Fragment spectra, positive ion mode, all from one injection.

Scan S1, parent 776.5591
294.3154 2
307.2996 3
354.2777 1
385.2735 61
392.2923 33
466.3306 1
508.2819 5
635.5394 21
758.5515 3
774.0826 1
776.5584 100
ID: A weak lead: PE O-40:7, C45H78NO7P, [M+H]+. (p = 0.51). Retention 434 s.
Peak assignments: 307.2996 = C21H39O+ | 385.2735 = C25H37O3+ | 508.2819 = C27H43NO6P+ | 635.5394 = C43H71O3+ | 758.5515 = C45H77NO6P+ loss of H2O | 776.5584 = C45H79NO7P+ precursor

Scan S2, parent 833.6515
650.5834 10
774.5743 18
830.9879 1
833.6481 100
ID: Likely the lipid SM 42:3;O2 (C47H91N2O6P, [M+Na]+). (p = 0.82). Retention 443 s.
Peak assignments: 774.5743 = C44H82NNaO6P+ loss of C3H9N | 833.6481 = C47H91N2NaO6P+ precursor

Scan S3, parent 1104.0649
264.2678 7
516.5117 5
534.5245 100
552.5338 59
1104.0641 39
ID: Tentative composition C70H139N2O6+. Much of the strong signal is not assigned to this ion. Retention 435 s.

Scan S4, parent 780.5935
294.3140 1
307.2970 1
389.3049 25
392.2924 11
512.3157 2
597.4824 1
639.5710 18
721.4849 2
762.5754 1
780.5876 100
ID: A weak lead: PE O-40:5, C45H82NO7P, [M+H]+. (p = 0.52). Retention 460 s.
Peak assignments: 389.3049 = C25H41O3+ | 512.3157 = C27H47NO6P+ | 597.4824 = C32H70O7P+ | 639.5710 = C43H75O3+ | 780.5876 = C45H83NO7P+ precursor

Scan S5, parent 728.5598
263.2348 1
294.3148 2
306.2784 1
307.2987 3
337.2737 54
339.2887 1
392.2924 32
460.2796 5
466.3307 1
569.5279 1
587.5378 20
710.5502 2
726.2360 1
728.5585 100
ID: A weak lead: PE O-36:3, C41H78NO7P, [M+H]+. (p = 0.52). Retention 442 s.
Peak assignments: 307.2987 = C21H39O+ | 337.2737 = C21H37O3+ | 460.2796 = C23H43NO6P+ | 587.5378 = C39H71O3+ | 710.5502 = C41H77NO6P+ loss of H2O | 728.5585 = C41H79NO7P+ precursor

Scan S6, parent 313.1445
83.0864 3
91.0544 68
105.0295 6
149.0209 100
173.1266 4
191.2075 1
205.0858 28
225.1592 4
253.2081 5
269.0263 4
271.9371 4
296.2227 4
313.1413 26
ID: Tentative composition C19H21O4+. This scan alone may not settle the call. Retention 459 s.

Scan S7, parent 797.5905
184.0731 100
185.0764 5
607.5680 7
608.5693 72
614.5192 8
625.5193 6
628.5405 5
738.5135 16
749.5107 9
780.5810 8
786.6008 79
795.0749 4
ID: Tentative composition C45H83NO8P+. What was isolated is the M+1 isotope of that ion. Retention 420 s.

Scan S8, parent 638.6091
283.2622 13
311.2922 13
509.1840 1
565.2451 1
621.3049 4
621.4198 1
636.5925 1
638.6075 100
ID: Tentative composition C40H80NO4+. Retention 421 s.

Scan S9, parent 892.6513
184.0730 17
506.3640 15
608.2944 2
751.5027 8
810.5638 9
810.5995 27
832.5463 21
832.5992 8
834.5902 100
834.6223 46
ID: Tentative composition C48H94NO11S+. This scan alone may not settle the call. (p = 0.63). Retention 410 s.
Peak assignments: 184.0730 = C9H12O4+• | 751.5027 = C39H75O11S+ | 810.5995 = C47H86O8S+• | 832.5992 = C45H86NO10S+ loss of C3H8O

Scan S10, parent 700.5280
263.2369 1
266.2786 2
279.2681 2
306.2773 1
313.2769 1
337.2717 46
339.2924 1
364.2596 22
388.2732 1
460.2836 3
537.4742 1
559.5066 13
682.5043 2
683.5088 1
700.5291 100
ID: A weak lead: PE O-34:3, C39H74NO7P, [M+H]+. (p = 0.58). Retention 408 s.
Peak assignments: 279.2681 = C19H35O+ | 337.2717 = C21H37O3+ | 364.2596 = C18H39NO4P+ | 460.2836 = C23H43NO6P+ | 559.5066 = C37H67O3+ | 700.5291 = C39H75NO7P+ precursor

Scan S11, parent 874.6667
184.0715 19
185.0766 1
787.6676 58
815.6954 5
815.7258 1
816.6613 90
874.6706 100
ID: Tentative composition C52H93NO7P+. (p = 0.65). Retention 463 s.
Peak assignments: 816.6613 = C50H91NO5P+ loss of C2H2O2 | 874.6706 = C52H93NO7P+ precursor

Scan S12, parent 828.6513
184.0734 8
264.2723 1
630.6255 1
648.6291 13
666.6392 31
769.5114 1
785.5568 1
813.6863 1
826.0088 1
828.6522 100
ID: Tentative composition C47H91NO8P+. This scan alone may not settle the call. (p = 0.67). Retention 462 s.
Peak assignments: 184.0734 = C5H15NO4P+ | 648.6291 = C42H82NO3+ | 666.6392 = C42H84NO4+ | 828.6522 = C47H91NO8P+ precursor

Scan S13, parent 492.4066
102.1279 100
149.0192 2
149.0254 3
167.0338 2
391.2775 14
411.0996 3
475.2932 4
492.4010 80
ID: Tentative composition C30H54NO4+. (p = 0.81). Retention 459 s.

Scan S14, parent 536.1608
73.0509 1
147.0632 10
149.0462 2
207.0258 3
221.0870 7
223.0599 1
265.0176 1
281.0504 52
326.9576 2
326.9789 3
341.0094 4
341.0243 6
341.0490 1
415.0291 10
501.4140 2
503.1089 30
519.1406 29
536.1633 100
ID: Reads as siloxane background ion. (p = 0.95). Retention 418 s.

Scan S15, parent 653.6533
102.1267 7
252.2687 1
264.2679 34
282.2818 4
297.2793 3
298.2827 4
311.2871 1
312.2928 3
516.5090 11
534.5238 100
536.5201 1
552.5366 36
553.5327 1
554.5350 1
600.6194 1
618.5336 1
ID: Small ions: 102.1267 C6H16N+. Formula candidates: C41H85N2O3+ (46% of fragment height). Retention 434 s.

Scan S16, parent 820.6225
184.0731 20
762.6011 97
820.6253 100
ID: Tentative composition C48H87NO7P+. This scan alone may not settle the call. Retention 429 s.

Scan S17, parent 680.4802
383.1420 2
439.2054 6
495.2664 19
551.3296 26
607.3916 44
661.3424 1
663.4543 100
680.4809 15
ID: Tentatively Tris(2,4-di-tert-butylphenyl)phosphate, CC(C)(C)c1ccc(OP(=O)(Oc2ccc(C(C)(C)C)cc2C(C)(C)C)Oc2ccc(C(C)(C)C)cc2C(C)(C)C)c(C(C)(C)C)c1 (C42H63O4P, [M+NH4]+). Class: Organic phosphoric acids and derivatives. (p = 0.61). Retention 458 s.
Peak assignments: 439.2054 = C26H32O4P+ | 495.2664 = C30H40O4P+ | 551.3296 = C34H48O4P+ | 607.3916 = C38H56O4P+ loss of C4H11N | 663.4543 = C42H64O4P+ loss of NH3 | 680.4809 = C42H67NO4P+ precursor
Ranked candidates for C42H63O4P [M+NH4]+: Tris(2,4-di-tert-butylphenyl)phosphate, CC(C)(C)c1ccc(OP(=O)(Oc2ccc(C(C)(C)C)cc2C(C)(C)C)Oc2ccc(C(C)(C)C)cc2C(C)(C)C)c(C(C)(C)C)c1: 0.61 | tris(3,5-ditert-butylphenyl) phosphate, CC(C)(C)c1cc(OP(=O)(Oc2cc(C(C)(C)C)cc(C(C)(C)C)c2)Oc2cc(C(C)(C)C)cc(C(C)(C)C)c2)cc(C(C)(C)C)c1: 0.04 | not listed: 0.35

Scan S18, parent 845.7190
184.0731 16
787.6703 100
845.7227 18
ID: Composition C48H97N2O9+; not identified further. This scan alone may not settle the call. Retention 462 s.

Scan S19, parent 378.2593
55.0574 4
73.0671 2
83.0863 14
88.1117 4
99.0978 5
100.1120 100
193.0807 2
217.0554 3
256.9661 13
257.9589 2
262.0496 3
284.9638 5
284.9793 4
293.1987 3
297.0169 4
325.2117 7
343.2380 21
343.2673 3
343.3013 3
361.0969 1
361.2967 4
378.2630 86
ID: Small ions: 100.1120 C6H14N+, 83.0863 C6H11+. Formula candidates: C17H36N3O6+ (42% of fragment height). Retention 455 s.

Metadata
Sample origin: Mus musculus
Study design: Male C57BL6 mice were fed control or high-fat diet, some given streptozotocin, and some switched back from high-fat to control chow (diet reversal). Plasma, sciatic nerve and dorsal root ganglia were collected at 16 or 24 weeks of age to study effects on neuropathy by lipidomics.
Treatment: high-fat diet plus streptozotocin
Material: plasma
Strain: C57BL/6
Time: 24 weeks of age
Dataset: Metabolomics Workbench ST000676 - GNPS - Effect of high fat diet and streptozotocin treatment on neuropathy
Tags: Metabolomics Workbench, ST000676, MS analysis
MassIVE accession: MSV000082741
